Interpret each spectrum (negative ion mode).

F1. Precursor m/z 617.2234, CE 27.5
above 50% of base peak: 169.0133 [C7H5O5-],171.1017 [C9H15O3-],209.1177 [C12H17O3-],573.2335 [C30H37O11-],599.2130 [C31H35O12-]
15-50%: 123.0076,125.0233,617.2235 [C31H37O13- precursor]
below 15%: 59.0124,71.0125,89.0231,95.0125,101.0234,107.0126,111.0075,135.0440,139.0029,140.0105,151.0025,168.0056 [C7H4O5-•],227.1284 [C12H19O4-],253.0923 [C9H17O8-],258.1627,259.1690,297.0620 [C13H13O8-],313.0559 [C13H13O9-],574.2386,600.2161
Interpretation: Best ion formula, uncertain: C31H37O13-.

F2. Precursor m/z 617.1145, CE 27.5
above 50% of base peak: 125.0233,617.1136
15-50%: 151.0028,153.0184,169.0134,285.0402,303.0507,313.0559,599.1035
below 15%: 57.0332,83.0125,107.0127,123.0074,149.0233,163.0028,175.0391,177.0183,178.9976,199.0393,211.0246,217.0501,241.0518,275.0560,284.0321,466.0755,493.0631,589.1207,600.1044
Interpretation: Neutral losses: H2O to 599.1035, CO to 589.1207. No confident formula. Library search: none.

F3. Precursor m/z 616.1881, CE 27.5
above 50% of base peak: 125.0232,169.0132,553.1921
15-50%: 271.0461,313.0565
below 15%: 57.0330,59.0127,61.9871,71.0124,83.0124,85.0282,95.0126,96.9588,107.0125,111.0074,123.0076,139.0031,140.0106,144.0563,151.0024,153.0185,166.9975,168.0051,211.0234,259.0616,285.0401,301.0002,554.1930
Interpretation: Formula candidates: C34H29F3N3O3S- (97% of fragment height). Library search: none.

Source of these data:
Source given for the study: Cheniella glauca
Mass spectrometer: Q Exactive
Data set: Reference metabolome of Cheniella glauca, several tissues, redundant spectra removed
